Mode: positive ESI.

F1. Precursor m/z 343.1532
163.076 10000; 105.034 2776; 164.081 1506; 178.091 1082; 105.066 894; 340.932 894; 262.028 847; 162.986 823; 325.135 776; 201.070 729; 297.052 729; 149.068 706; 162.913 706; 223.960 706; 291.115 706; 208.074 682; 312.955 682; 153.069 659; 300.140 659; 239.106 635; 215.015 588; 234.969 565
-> Tentatively Di(propylene glycol) dibenzoate, CC(COCC(C)OC(=O)c1ccccc1)OC(=O)c1ccccc1 (C20H22O5, [M+H]+). Confidence 0.52. tR 1.1 min.
Possible structures for C20H22O5 [M+H]+ (probability): Di(propylene glycol) dibenzoate, CC(COCC(C)OC(=O)c1ccccc1)OC(=O)c1ccccc1: 52%; 2-(2-benzoyloxypropoxy)propyl benzoate, CC(COC(=O)c1ccccc1)OCC(C)OC(=O)c1ccccc1: 7%; 3-(3-benzoyloxypropoxy)propyl benzoate, O=C(OCCCOCCCOC(=O)c1ccccc1)c1ccccc1: 5%; none of these: 36%
Peak formulas, by exact mass: 105.034 C7H5O+; 153.069 C12H9+; 163.076 C10H11O2+; 239.106 C16H15O2+

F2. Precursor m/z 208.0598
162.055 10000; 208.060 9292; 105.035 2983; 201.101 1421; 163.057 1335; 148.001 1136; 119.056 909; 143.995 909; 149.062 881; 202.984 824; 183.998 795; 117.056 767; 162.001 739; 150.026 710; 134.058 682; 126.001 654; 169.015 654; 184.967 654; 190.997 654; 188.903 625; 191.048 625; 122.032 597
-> Tentative composition C10H10NO4+. Confidence 0.60. tR 1.4 min.
Peak formulas, by exact mass: 105.035 C7H5O+; 162.055 C9H8NO2+ (CH2O2 lost); 208.060 precursor

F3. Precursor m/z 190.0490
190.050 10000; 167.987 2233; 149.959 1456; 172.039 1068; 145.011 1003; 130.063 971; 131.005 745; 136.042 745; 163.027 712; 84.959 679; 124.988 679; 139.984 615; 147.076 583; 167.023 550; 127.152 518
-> Tentative composition C10H8NO3+. A better scan would help confirm this. tR 1.1 min.

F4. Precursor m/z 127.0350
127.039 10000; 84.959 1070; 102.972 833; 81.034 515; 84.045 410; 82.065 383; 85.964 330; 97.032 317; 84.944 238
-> Not annotated. tR 1.2 min.

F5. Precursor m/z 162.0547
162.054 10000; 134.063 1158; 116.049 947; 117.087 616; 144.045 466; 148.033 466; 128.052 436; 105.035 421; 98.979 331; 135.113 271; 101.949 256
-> The ion is C9H8NO2+. Possibly formed in the source. tR 1.5 min.

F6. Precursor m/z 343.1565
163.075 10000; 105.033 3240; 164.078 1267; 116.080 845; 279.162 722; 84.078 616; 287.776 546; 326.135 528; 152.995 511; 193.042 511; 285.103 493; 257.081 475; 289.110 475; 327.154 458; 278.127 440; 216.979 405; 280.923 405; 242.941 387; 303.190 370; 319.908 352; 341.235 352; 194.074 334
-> Tentatively Di(propylene glycol) dibenzoate, CC(COCC(C)OC(=O)c1ccccc1)OC(=O)c1ccccc1 or a related isomer (C20H22O5, [M+H]+). A better scan would help confirm this. Confidence 0.65. tR 1.0 min.
Possible structures for C20H22O5 [M+H]+ (probability): Di(propylene glycol) dibenzoate, CC(COCC(C)OC(=O)c1ccccc1)OC(=O)c1ccccc1: 42%; 2-(2-benzoyloxypropoxy)propyl benzoate, CC(COC(=O)c1ccccc1)OCC(C)OC(=O)c1ccccc1: 6%; 3-(3-benzoyloxypropoxy)propyl benzoate, O=C(OCCCOCCCOC(=O)c1ccccc1)c1ccccc1: 5%; none of these: 47%
Peak formulas, by exact mass: 105.033 C7H5O+; 163.075 C10H11O2+; 257.081 C15H13O4+ (C5H10O lost)

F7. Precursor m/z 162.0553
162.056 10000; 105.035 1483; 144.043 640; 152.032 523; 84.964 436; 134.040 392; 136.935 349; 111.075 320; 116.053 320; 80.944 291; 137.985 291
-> The ion is C9H8NO2+. Possibly formed in the source. tR 1.5 min.

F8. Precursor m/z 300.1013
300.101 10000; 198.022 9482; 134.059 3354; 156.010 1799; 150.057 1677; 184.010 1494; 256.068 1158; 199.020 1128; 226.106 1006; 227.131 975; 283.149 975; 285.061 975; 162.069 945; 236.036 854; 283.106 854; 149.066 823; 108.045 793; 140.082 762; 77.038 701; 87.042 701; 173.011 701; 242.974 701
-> Tentative composition C12H18N3O4S+. Confidence 0.60. tR 1.5 min.
Peak formulas, by exact mass: 77.038 C6H5+; 108.045 C6H6NO+; 140.082 C6H10N3O+; 150.057 C5H12NO2S+; 162.069 C5H12N3OS+; 198.022 C8H8NO3S+; 226.106 C11H16NO4+ (CH2N2S lost); 236.036 C11H10NO3S+ (CH8N2O lost); 300.101 precursor

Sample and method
Sample origin: Homo sapiens
Instrument: impact
Preparation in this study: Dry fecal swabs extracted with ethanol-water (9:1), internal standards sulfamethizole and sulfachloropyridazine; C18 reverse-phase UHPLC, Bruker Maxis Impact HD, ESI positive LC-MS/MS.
This injection: method: C18 reverse phase, ESI positive, Maxis Impact HD; extract: ethanol-water (9:1); clinical group: healthy; material: feces; time: day 18
Dataset: Malawi Legume Study
